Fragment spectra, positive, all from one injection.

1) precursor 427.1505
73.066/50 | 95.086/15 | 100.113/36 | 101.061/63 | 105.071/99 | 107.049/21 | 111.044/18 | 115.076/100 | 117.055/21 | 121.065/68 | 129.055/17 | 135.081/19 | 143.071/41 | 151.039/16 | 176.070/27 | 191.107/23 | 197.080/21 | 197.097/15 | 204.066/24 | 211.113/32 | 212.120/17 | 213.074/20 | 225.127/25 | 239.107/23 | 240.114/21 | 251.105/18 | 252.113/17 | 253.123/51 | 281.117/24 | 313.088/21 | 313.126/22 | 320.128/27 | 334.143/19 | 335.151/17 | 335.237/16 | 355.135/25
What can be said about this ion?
Small ions: 117.055 C5H9O3+, 105.071 C8H9+, 101.061 C5H9O2+, 100.113 C6H14N+, 95.086 C7H11+, 73.066 C4H9O+. RT = 532 s

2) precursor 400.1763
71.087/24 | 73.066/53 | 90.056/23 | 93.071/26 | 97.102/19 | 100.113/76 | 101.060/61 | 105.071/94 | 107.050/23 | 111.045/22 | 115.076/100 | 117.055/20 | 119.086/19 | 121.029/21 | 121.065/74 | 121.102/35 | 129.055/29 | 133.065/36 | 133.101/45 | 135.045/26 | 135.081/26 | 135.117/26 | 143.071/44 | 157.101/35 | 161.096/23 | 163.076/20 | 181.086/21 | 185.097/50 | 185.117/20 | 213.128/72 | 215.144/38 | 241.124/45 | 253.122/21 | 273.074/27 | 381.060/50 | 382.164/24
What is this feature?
C22H26NO6+; most likely C22H25NO6 as [M+H]+. No structure assigned. A better scan would help confirm this. Confidence 0.74. RT = 526 s.
Fragment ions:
71.087: C5H11+
73.066: C4H9O+
90.056: C3H8NO2+
93.071: C7H9+
97.102: C7H13+
100.113: C6H14N+
101.060: C5H9O2+
105.071: C8H9+
107.050: C7H7O+
111.045: C6H7O2+
115.076: C6H11O2+
117.055: C5H9O3+
119.086: C9H11+
121.029: C7H5O2+
121.065: C8H9O+
121.102: C9H13+
129.055: C6H9O3+
133.065: C9H9O+
133.101: C10H13+
135.045: C8H7O2+
135.081: C9H11O+
135.117: C10H15+
157.101: C12H13+
161.096: C11H13O+
163.076: C10H11O2+
181.086: C10H13O3+
185.097: C13H13O+
185.117: C10H17O3+
213.128: C15H17O+
215.144: C15H19O+
241.124: C16H17O2+
253.122: C17H17O2+
382.164: C22H24NO5+

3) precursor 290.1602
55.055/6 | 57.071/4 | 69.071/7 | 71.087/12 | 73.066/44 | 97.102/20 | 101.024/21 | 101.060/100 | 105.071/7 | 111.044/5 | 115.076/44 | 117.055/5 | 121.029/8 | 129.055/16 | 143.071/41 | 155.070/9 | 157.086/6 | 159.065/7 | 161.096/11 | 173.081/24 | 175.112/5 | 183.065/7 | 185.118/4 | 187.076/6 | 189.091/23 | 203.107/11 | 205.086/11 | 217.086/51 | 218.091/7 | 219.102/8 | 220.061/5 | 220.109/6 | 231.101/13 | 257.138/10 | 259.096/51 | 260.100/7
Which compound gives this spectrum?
C13H24NO6+; most likely C13H20O6 as [M+NH4]+. No structure assigned. A better scan would help confirm this. Confidence 0.80. RT = 526 s.
Fragment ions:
55.055: C4H7+
57.071: C4H9+
69.071: C5H9+
71.087: C5H11+
73.066: C4H9O+
97.102: C7H13+
101.024: C4H5O3+
101.060: C5H9O2+
105.071: C8H9+
111.044: C6H7O2+
115.076: C6H11O2+
117.055: C5H9O3+
121.029: C7H5O2+
129.055: C6H9O3+
155.070: C8H11O3+
157.086: C8H13O3+
159.065: C7H11O4+
161.096: C11H13O+
173.081: C8H13O4+
175.112: C12H15O+
185.118: C10H17O3+
187.076: C12H11O2+
189.091: C12H13O2+
205.086: C12H13O3+
219.102: C13H15O3+

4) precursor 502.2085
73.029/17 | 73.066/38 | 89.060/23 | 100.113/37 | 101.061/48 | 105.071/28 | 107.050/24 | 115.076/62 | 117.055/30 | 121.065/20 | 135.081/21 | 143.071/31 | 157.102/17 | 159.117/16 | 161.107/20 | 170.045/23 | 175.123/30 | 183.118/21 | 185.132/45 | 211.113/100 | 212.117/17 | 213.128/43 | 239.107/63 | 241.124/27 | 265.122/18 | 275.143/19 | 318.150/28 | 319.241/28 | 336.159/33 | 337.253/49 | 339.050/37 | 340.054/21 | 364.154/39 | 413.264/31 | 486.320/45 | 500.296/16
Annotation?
C26H32NO9+; most likely C26H31NO9 as [M+H]+. No structure assigned. A better scan would help confirm this. Confidence 0.85. RT = 529 s.
Fragment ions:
73.029: C3H5O2+
73.066: C4H9O+
89.060: C4H9O2+
100.113: C6H14N+
101.061: C5H9O2+
105.071: C8H9+
107.050: C7H7O+
115.076: C6H11O2+
117.055: C5H9O3+
121.065: C8H9O+
135.081: C9H11O+
157.102: C12H13+
159.117: C12H15+
170.045: C7H8NO4+
183.118: C14H15+
185.132: C14H17+
211.113: C15H15O+
213.128: C15H17O+
239.107: C16H15O2+
241.124: C16H17O2+
265.122: C18H17O2+
275.143: C20H19O+
318.150: C21H20NO2+
364.154: C22H22NO4+

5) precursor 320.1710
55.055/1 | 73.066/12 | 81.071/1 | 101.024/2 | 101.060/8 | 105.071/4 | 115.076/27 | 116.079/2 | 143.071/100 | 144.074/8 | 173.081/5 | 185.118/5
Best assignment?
C14H26NO7+; most likely C14H22O7 as [M+NH4]+. No structure assigned. Confidence 0.85. RT = 535 s.
Fragment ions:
73.066: C4H9O+
101.060: C5H9O2+
105.071: C8H9+
115.076: C6H11O2+
173.081: C8H13O4+
185.118: C10H17O3+

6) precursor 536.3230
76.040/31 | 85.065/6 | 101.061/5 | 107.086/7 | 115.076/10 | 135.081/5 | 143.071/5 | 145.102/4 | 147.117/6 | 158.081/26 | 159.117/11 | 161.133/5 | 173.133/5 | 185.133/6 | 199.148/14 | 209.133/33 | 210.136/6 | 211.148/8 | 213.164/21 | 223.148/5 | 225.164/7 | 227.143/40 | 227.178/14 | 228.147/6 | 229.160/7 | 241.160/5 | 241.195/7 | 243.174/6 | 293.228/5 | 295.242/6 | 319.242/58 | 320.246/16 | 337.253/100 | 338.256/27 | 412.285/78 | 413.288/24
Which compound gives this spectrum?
Small ions: 161.133 C12H17+, 159.117 C12H15+, 147.117 C11H15+, 107.086 C8H11+, 101.061 C5H9O2+, 85.065 C5H9O+, 76.040 C2H6NO2+. RT = 536 s

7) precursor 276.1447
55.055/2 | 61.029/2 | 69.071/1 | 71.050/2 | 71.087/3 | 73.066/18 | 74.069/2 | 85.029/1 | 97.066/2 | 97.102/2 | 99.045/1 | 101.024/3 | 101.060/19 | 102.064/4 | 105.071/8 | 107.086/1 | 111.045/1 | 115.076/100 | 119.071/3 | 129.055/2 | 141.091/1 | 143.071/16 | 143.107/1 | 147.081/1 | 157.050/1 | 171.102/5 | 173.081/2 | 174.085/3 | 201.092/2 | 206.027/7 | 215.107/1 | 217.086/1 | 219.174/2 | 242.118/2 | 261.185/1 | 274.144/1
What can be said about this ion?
C12H22NO6+; most likely C12H18O6 as [M+NH4]+. No structure assigned. A better scan would help confirm this. Confidence 0.77. RT = 534 s.
Fragment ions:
73.066: C4H9O+
101.060: C5H9O2+
105.071: C8H9+
115.076: C6H11O2+
171.102: C9H15O3+

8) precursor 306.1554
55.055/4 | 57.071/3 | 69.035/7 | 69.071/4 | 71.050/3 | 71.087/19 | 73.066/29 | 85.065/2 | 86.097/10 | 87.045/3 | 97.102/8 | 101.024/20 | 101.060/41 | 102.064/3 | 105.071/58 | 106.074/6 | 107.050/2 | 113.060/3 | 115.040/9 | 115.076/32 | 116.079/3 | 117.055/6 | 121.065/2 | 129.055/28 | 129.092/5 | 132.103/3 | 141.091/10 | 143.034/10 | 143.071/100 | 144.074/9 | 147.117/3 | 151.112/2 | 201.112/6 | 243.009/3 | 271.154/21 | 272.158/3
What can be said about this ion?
Tentative composition C13H24NO7+. Confidence 0.67. RT = 530 s.
Fragment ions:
69.035: C4H5O+
71.087: C5H11+
73.066: C4H9O+
97.102: C7H13+
101.024: C4H5O3+
101.060: C5H9O2+
105.071: C8H9+
115.040: C5H7O3+
115.076: C6H11O2+
117.055: C5H9O3+
129.055: C6H9O3+
129.092: C7H13O2+
141.091: C8H13O2+
143.034: C6H7O4+
201.112: C10H17O4+

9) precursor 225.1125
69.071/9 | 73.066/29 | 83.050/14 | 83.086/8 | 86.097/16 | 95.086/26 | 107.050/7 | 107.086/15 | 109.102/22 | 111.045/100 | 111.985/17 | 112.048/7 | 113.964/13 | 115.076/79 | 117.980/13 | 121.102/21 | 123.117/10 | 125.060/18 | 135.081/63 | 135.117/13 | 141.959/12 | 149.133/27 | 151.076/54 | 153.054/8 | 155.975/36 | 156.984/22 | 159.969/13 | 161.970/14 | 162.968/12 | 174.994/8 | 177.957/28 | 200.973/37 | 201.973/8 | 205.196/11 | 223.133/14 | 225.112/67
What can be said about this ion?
Small ions: 149.133 C11H17+, 135.117 C10H15+, 123.117 C9H15+, 121.102 C9H13+, 109.102 C8H13+, 107.086 C8H11+, 95.086 C7H11+, 86.097 C5H12N+, 83.086 C6H11+, 83.050 C5H7O+, 73.066 C4H9O+, 69.071 C5H9+. Possible markers: 86.097 (leucine or isoleucine immonium). RT = 531 s

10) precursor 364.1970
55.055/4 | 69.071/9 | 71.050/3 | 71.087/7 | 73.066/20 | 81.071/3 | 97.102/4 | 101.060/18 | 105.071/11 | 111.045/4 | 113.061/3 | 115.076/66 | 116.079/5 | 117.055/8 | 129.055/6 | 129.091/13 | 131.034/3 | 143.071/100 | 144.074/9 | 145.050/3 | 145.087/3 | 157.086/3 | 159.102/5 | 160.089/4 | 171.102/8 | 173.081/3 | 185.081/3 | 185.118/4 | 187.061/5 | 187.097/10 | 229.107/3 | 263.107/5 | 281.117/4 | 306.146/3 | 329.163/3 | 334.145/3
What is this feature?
C16H30NO8+; most likely C16H26O8 as [M+NH4]+. No structure assigned. Confidence 0.78. RT = 533 s.
Fragment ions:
69.071: C5H9+
71.087: C5H11+
73.066: C4H9O+
101.060: C5H9O2+
105.071: C8H9+
115.076: C6H11O2+
117.055: C5H9O3+
129.055: C6H9O3+
129.091: C7H13O2+
159.102: C8H15O3+
171.102: C9H15O3+
185.118: C10H17O3+
187.061: C8H11O5+
187.097: C9H15O4+

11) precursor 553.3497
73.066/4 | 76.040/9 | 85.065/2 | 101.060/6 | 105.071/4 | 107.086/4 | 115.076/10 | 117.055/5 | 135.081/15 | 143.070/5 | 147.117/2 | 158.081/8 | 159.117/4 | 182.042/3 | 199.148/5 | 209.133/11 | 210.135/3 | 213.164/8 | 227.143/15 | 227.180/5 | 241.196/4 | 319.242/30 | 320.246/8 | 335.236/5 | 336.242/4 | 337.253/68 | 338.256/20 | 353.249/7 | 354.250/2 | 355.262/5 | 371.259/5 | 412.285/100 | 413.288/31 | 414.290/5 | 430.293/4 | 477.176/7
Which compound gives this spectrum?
Tentative composition C29H49N2O8+. Confidence 0.56. RT = 534 s.
Fragment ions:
73.066: C4H9O+
76.040: C2H6NO2+
101.060: C5H9O2+
107.086: C8H11+
115.076: C6H11O2+
117.055: C5H9O3+
135.081: C9H11O+
158.081: C7H12NO3+
199.148: C15H19+
209.133: C16H17+
213.164: C16H21+
227.143: C16H19O+
227.180: C17H23+
335.236: C19H31N2O3+
355.262: C19H35N2O4+
371.259: C24H35O3+
412.285: C26H38NO3+

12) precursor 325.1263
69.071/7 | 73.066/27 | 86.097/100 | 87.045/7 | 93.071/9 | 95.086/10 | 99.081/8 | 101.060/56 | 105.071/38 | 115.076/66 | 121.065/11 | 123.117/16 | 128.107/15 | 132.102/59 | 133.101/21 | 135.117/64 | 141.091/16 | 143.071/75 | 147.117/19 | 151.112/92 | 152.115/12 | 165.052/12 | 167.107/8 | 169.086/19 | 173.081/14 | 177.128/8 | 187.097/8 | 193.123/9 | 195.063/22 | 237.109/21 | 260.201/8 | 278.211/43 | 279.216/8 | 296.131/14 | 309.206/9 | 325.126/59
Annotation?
Small ions: 147.117 C11H15+, 135.117 C10H15+, 133.101 C10H13+, 123.117 C9H15+, 105.071 C8H9+, 101.060 C5H9O2+, 99.081 C6H11O+, 95.086 C7H11+, 93.071 C7H9+, 87.045 C4H7O2+, 86.097 C5H12N+, 73.066 C4H9O+, 69.071 C5H9+. Possible markers: 86.097 (leucine or isoleucine immonium). RT = 534 s

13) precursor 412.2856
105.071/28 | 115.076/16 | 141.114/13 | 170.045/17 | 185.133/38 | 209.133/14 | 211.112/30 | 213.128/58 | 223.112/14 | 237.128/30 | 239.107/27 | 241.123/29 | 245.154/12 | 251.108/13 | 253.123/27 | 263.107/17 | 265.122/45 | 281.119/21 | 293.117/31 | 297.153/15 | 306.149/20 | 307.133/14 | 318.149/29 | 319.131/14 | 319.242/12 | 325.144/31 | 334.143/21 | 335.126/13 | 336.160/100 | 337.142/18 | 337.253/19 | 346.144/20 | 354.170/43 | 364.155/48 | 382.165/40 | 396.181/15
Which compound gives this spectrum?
Tentative composition C26H38NO3+. Much of the strong signal is not assigned to this ion. RT = 534 s

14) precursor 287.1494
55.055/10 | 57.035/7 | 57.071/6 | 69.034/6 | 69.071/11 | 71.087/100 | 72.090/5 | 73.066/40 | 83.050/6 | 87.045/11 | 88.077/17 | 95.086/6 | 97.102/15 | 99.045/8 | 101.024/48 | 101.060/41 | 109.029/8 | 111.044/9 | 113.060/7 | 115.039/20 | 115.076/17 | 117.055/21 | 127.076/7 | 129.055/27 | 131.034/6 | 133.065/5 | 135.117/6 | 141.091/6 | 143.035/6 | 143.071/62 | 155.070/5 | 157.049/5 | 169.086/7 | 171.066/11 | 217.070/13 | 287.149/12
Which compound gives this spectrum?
Small ions: 135.117 C10H15+, 117.055 C5H9O3+, 115.039 C5H7O3+, 101.060 C5H9O2+, 101.024 C4H5O3+, 99.045 C5H7O2+, 97.102 C7H13+, 95.086 C7H11+, 88.077 C4H10NO+, 87.045 C4H7O2+, 83.050 C5H7O+, 73.066 C4H9O+, 71.087 C5H11+, 69.071 C5H9+, 69.034 C4H5O+, 57.071 C4H9+, 57.035 C3H5O+, 55.055 C4H7+. RT = 531 s

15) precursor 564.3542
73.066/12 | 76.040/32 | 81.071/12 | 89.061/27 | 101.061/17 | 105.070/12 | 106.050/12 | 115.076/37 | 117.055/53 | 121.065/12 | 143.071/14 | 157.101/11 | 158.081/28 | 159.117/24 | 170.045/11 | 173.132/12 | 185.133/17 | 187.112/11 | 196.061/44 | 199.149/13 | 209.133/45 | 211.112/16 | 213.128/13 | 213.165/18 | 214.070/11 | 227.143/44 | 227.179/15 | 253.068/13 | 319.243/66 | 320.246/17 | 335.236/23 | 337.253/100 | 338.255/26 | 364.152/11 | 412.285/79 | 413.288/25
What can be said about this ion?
Tentative composition C31H50NO8+. Confidence 0.56. RT = 525 s.
Fragment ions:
73.066: C4H9O+
81.071: C6H9+
101.061: C5H9O2+
105.070: C8H9+
115.076: C6H11O2+
117.055: C5H9O3+
121.065: C8H9O+
157.101: C12H13+
158.081: C7H12NO3+
159.117: C12H15+
170.045: C7H8NO4+
173.132: C13H17+
185.133: C14H17+
187.112: C13H15O+
196.061: C9H10NO4+
199.149: C15H19+
209.133: C16H17+
211.112: C15H15O+
213.128: C15H17O+
213.165: C16H21+
214.070: C9H12NO5+
227.143: C16H19O+
227.179: C17H23+
337.253: C24H33O+
364.152: C19H24O7+•
412.285: C26H38NO3+

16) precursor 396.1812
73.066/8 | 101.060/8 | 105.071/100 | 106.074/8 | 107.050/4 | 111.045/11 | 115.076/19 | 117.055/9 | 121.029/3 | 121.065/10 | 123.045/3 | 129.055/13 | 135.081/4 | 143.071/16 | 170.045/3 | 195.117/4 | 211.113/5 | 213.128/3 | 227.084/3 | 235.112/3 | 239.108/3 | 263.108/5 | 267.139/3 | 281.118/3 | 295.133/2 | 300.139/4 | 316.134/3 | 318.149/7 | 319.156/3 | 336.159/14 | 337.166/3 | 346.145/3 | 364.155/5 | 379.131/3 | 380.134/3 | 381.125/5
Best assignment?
Tentative composition C23H26NO5+. A better scan would help confirm this. Confidence 0.78. RT = 526 s.
Fragment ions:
73.066: C4H9O+
101.060: C5H9O2+
105.071: C8H9+
107.050: C7H7O+
111.045: C6H7O2+
115.076: C6H11O2+
117.055: C5H9O3+
121.065: C8H9O+
129.055: C6H9O3+
135.081: C9H11O+
211.113: C15H15O+
263.108: C18H15O2+
318.149: C21H20NO2+
336.159: C21H22NO3+
364.155: C22H22NO4+

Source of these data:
Organism or sample type: Fusarium fujikuroi
Acquired on: Q Exactive
Medium: high-nitrogen ICI medium (60 mM NH4NO3)
Material: culture extract
Treatment: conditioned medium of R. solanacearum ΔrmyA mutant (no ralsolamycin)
Title: Fusarium
